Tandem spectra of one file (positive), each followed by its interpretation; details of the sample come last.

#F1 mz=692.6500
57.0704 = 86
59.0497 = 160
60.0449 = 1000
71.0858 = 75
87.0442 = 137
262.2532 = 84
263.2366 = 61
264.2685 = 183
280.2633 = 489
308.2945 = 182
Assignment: Low-mass fragments fit 87.0442 C4H7O2+, 71.0858 C5H11+, 60.0449 C2H6NO+, 59.0497 C3H7O+, 57.0704 C4H9+. Formula: undetermined. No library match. Observed at 6.3 min.

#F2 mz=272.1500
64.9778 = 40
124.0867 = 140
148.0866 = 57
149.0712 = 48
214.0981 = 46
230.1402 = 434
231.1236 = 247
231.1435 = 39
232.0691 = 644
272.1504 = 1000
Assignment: Mass differences fit C2H2O to 230.1402. Low-mass fragments fit 148.0866 C8H10N3+, 124.0867 C6H10N3+. Formula: undetermined. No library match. Observed at 6.4 min.

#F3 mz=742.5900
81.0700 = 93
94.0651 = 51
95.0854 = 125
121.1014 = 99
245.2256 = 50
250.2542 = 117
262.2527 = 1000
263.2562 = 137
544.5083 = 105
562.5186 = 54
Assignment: Low-mass fragments fit 121.1014 C9H13+, 95.0854 C7H11+, 94.0651 C6H8N+, 81.0700 C6H9+. Formula: undetermined. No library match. Observed at 6.2 min.

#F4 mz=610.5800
236.2381 = 106 <C16H30N+>
252.2678 = 203 <C17H34N+>
264.2683 = 1000 <C18H34N+>
281.2936 = 166
282.2794 = 498 <C18H36NO+>
299.3034 = 84
309.3258 = 92
310.3087 = 396 <C20H40NO+>
327.3374 = 212
565.5703 = 171
Assignment: Likely formula C38H75NO4 ([M+H]+, ion C38H76NO4+). A better scan would help confirm this. Estimated probability 0.80. Observed at 6.3 min.

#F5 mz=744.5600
59.0498 = 284 <C3H7O+>
71.0859 = 127 <C5H11+>
89.0598 = 282
97.1014 = 425 <C7H13+>
125.0963 = 673 <C8H13O+>
189.1122 = 400 <C9H17O4+>
227.1275 = 1000 <C12H19O4+>
397.2223 = 402 <C21H33O7+>
415.2329 = 365 <C21H35O8+>
539.4343 = 279 <C32H59O6+>
Assignment: Best ion formula, uncertain: C41H78NO10+. Observed at 6.0 min.

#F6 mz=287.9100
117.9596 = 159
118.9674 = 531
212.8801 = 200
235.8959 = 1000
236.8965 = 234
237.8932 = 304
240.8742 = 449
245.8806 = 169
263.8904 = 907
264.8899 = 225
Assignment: Reads as inorganic or metal-containing ion. Estimated probability 0.80. Observed at 6.3 min.

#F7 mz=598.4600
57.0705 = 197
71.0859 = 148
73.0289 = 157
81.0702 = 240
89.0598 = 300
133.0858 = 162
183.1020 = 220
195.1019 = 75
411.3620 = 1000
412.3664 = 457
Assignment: Low-mass fragments fit 89.0598 C4H9O2+, 81.0702 C6H9+, 73.0289 C3H5O2+, 71.0859 C5H11+, 57.0705 C4H9+. Formula: undetermined. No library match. Observed at 6.1 min.

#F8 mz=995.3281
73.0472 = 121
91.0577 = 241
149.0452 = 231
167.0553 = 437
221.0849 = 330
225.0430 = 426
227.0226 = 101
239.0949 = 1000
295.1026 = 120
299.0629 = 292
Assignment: Reads as siloxane background ion. Estimated probability 0.95. Observed at 6.3 min.

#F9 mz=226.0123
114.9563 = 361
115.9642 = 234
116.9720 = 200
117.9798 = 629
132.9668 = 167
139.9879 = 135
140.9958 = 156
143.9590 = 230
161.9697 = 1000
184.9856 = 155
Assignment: Reads as inorganic or metal-containing ion. Estimated probability 0.80. Observed at 6.3 min.

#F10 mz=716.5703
57.0704 = 38
59.0496 = 70 <C3H7O+>
81.0701 = 37
89.0598 = 65
95.0858 = 86 <C7H11+>
252.2688 = 203 <C17H34N+>
264.2684 = 1000 <C18H34N+>
265.2722 = 186
282.2795 = 91 <C18H36NO+>
518.4968 = 131 <C34H64NO2+>
Assignment: Likely the lipid HexCer 34:1;O3 (C40H77NO9, [M+H]+). Estimated probability 0.72. Observed at 6.1 min.

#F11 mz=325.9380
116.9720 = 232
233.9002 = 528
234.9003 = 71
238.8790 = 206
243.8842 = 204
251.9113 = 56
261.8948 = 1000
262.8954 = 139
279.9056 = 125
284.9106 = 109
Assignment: Reads as inorganic or metal-containing ion. Estimated probability 0.80. Observed at 6.2 min.

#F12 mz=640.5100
60.0449 = 1000
81.0702 = 227 <C6H9+>
89.0597 = 240
95.0857 = 343 <C7H11+>
109.1016 = 223 <C8H13+>
153.0913 = 378 <C9H13O2+>
264.2680 = 360 <C18H34N+>
282.2797 = 338 <C18H36NO+>
300.2903 = 329 <C18H38NO2+>
622.6119 = 343
Assignment: Best ion formula, uncertain: C37H70NO7+. A better scan would help confirm this. Estimated probability 0.76. Observed at 6.0 min.

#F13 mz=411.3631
81.0700 = 290 <C6H9+>
93.0703 = 45 <C7H9+>
95.0855 = 67 <C7H11+>
109.1013 = 80 <C8H13+>
140.0862 = 41
156.1399 = 37
157.1012 = 50 <C12H13+>
169.2206 = 44
277.2955 = 41
411.3626 = 1000 <C29H47O+ precursor>
Assignment: Tentatively Stigmasta-3,5-dien-7-one, CCC(CCC(C)C1CCC2C3C(=O)C=C4C=CCCC4(C)C3CCC12C)C(C)C (C29H46O, [M+H]+). Class: Steroids and steroid derivatives. Estimated probability 0.50. Observed at 6.1 min.
Ranked candidates for C29H46O [M+H]+: Stigmasta-3,5-dien-7-one, CCC(CCC(C)C1CCC2C3C(=O)C=C4C=CCCC4(C)C3CCC12C)C(C)C, p=0.50; Stigmasta-4,6-dien-3-one, CCC(CCC(C)C1CCC2C3C=CC4=CC(=O)CCC4(C)C3CCC12C)C(C)C, p=0.06; CCC(CCC(C)C1CCC2C3CC(=O)C4=CC=CCC4(C)C3CCC12C)C(C)C, p=0.05; none of these, p=0.39

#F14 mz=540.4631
85.0650 = 340 <C5H9O+>
99.0441 = 1000 <C5H7O2+>
101.0599 = 365 <C5H9O2+>
113.0597 = 320 <C6H9O2+>
129.0547 = 177 <C6H9O3+>
133.1013 = 418 <C10H13+>
147.1169 = 162 <C11H15+>
175.1120 = 616 <C12H15O+>
193.1224 = 771 <C12H17O2+>
211.1331 = 863 <C12H19O3+>
Assignment: Best ion formula, uncertain: C32H62NO5+. Estimated probability 0.58. Observed at 6.2 min.

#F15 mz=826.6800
71.0860 = 79 <C5H11+>
81.0702 = 110 <C6H9+>
87.0447 = 69 <C4H7O2+>
89.0598 = 233
95.0858 = 100 <C7H11+>
250.2535 = 88 <C17H32N+>
252.2688 = 89 <C17H34N+>
262.2527 = 852 <C18H32N+>
264.2683 = 1000 <C18H34N+>
628.6060 = 117 <C42H78NO2+>
Assignment: Likely formula C48H91NO9 ([M+H]+, ion C48H92NO9+). Estimated probability 0.94. Observed at 6.0 min.

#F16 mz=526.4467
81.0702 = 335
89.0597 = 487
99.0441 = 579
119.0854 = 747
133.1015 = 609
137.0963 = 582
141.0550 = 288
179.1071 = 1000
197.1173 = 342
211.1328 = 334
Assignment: Low-mass fragments fit 141.0550 C7H9O3+, 133.1015 C10H13+, 119.0854 C9H11+, 89.0597 C4H9O2+, 81.0702 C6H9+. Formula: undetermined. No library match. Observed at 6.1 min.

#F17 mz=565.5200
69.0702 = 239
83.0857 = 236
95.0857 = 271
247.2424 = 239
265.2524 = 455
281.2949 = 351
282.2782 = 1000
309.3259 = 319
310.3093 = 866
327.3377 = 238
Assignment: Best ion formula, uncertain: C36H69O4+. A better scan would help confirm this. Observed at 6.1 min.

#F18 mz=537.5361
57.0704 = 12
81.0697 = 11
254.2482 = 14
264.2693 = 39
281.2950 = 313 <C18H37N2+>
282.2783 = 1000 <C18H36NO+>
283.2817 = 164
299.3050 = 233 <C18H39N2O+>
300.3074 = 45
537.5394 = 47 <C34H69N2O2+ precursor>
Assignment: Tentatively N-[2-(hexadecanoylamino)ethyl]hexadecanamide, CCCCCCCCCCCCCCCC(=O)NCCNC(=O)CCCCCCCCCCCCCCC or a related isomer (C34H68N2O2, [M+H]+). Class: Fatty Acyls. Estimated probability 0.68. Observed at 6.1 min.
Ranked candidates for C34H68N2O2 [M+H]+: N-[2-(hexadecanoylamino)ethyl]hexadecanamide, CCCCCCCCCCCCCCCC(=O)NCCNC(=O)CCCCCCCCCCCCCCC, p=0.68; none of these, p=0.32

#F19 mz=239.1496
73.0287 = 646 <C3H5O2+>
87.0442 = 67 <C4H7O2+>
89.0598 = 1000 <C4H9O2+ from *CCOCCO>
90.9767 = 51
107.0703 = 42 <C4H11O3+ from *OCCOCCO>
133.0859 = 465 <C6H13O3+ from *CCOCCOCCO>
175.0973 = 39
180.0381 = 40
195.1230 = 466 <C8H19O5+ (loss of C2H4O)>
223.1175 = 60 <C9H19O6+ (loss of CH4)>
Assignment: Likely pentaethylene glycol, OCCOCCOCCOCCOCCO (C10H22O6, [M+H]+). Class: Organooxygen compounds. Estimated probability 0.88. Observed at 6.3 min.
Ranked candidates for C10H22O6 [M+H]+: pentaethylene glycol, OCCOCCOCCOCCOCCO, p=0.88; none of these, p=0.12

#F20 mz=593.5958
56.9184 = 39
252.2675 = 47 <C17H34N+>
264.2686 = 176 <C18H34N+>
265.2688 = 49
273.1849 = 41
309.3254 = 267 <C20H41N2+>
310.3096 = 1000 <C20H40NO+>
311.3136 = 159
327.3382 = 174 <C20H43N2O+>
343.2016 = 38
Assignment: [M+H]+ of C38H76N2O2; probably CCCCCCCCCCCCCCCCCC(=O)NCCNC(=O)CCCCCCCCCCCCCCCCC or a near isomer. Class: Fatty Acyls. Estimated probability 0.73. Observed at 6.3 min.
Ranked candidates for C38H76N2O2 [M+H]+: CCCCCCCCCCCCCCCCCC(=O)NCCNC(=O)CCCCCCCCCCCCCCCCC, p=0.73; none of these, p=0.27

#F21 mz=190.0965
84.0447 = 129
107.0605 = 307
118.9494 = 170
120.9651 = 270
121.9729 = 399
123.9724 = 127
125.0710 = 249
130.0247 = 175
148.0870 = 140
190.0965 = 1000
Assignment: Likely formula C10H11N3O ([M+H]+, ion C10H12N3O+). Observed at 6.3 min.

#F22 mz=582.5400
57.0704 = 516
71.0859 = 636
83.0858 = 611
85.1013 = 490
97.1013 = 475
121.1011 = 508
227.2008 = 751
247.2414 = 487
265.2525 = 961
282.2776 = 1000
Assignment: Low-mass fragments fit 121.1011 C9H13+, 97.1013 C7H13+, 85.1013 C6H13+, 83.0858 C6H11+, 71.0859 C5H11+, 57.0704 C4H9+. Formula: undetermined. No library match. Observed at 6.1 min.

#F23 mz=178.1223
58.0656 = 190 <C3H8N+>
73.0287 = 34
91.0543 = 93 <C7H7+ (loss of C4H9NO)>
119.0492 = 407 <C8H7O+ (loss of C3H9N)>
126.0662 = 78
135.0914 = 34
136.0867 = 83
137.0707 = 57
137.1071 = 35
178.1224 = 1000 <C11H16NO+ precursor>
Assignment: Likely formula C11H16NO ([M]+, ion C11H16NO+). A better scan would help confirm this. Estimated probability 0.78. Observed at 6.4 min.
Ranked candidates for C11H16NO [M]+: trimethyl(phenacyl)azanium, C[N+](C)(C)CC(=O)c1ccccc1, p=0.26; (3-formylphenyl)methyl-trimethylazanium, C[N+](C)(C)Cc1cccc(C=O)c1, p=0.03; (2-formylphenyl)methyl-trimethylazanium, C[N+](C)(C)Cc1ccccc1C=O, p=0.03; none of these, p=0.68

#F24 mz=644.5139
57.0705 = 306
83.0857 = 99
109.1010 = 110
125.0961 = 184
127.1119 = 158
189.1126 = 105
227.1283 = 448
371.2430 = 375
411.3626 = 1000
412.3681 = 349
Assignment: Low-mass fragments fit 109.1010 C8H13+, 83.0857 C6H11+, 57.0705 C4H9+. Formula: undetermined. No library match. Observed at 6.2 min.

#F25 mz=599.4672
57.0705 = 38
59.0496 = 29
73.0287 = 27
81.0700 = 188 <C6H9+>
85.1015 = 29
89.0595 = 67
95.0854 = 92 <C7H11+>
207.1017 = 39
411.3622 = 1000 <C29H47O+>
412.3656 = 290
Assignment: Likely formula C38H62O5 ([M+H]+, ion C38H63O5+). Class: Steroids and steroid derivatives. Estimated probability 0.77. Observed at 6.2 min.
Ranked candidates for C38H62O5 [M+H]+: CCC(CCC(C)C1CCC2C3C(=O)C=C4CC(OC(=O)CCCCCCCC(=O)O)CCC4(C)C3CCC12C)C(C)C (in silico), p=0.13; CCCCCCCCCCCCC=CC12C(=O)OC3(C)OC4(C)OC(=O)C(=CC1CCCCCCCCCCCC)C4C32, p=0.06; none of these, p=0.81

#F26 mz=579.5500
236.2374 = 376 <C16H30N+>
250.2529 = 740 <C17H32N+>
264.2685 = 1000 <C18H34N+>
281.2956 = 264 <C18H37N2+>
282.2781 = 819 <C18H36NO+>
296.2577 = 187 <C18H34NO2+>
310.3105 = 179 <C20H40NO+>
323.3063 = 231 <C20H39N2O+>
324.2876 = 514
579.5474 = 157 <C36H71N2O3+ precursor>
Assignment: Likely formula C36H70N2O3 ([M+H]+, ion C36H71N2O3+). A better scan would help confirm this. Estimated probability 0.71. Observed at 6.3 min.

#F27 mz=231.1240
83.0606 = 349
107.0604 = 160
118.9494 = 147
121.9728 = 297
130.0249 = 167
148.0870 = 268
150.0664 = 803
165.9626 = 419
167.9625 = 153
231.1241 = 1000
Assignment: The ion is C12H15N4O+. A better scan would help confirm this. Observed at 6.1 min.

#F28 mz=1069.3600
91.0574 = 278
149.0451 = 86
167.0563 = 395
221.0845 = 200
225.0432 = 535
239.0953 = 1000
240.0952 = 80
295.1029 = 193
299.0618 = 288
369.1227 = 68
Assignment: Reads as siloxane background ion. Estimated probability 0.95. Observed at 6.2 min.

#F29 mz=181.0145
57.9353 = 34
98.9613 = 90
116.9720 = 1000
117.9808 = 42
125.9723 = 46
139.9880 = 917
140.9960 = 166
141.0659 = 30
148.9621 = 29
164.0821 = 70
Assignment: Reads as inorganic or metal-containing ion. Estimated probability 0.80. Observed at 6.1 min.

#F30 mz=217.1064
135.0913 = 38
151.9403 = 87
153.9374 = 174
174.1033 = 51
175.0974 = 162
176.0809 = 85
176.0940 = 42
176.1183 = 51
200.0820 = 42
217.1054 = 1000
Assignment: Low-mass fragments fit 135.0913 C8H11N2+. Formula: undetermined. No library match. Observed at 6.4 min.

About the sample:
Organism: Homo sapiens
MS platform: Q Exactive
Method: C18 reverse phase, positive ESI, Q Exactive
Material: oral cavity swab
Time: day 4
Extract: ethanol-water (9:1)
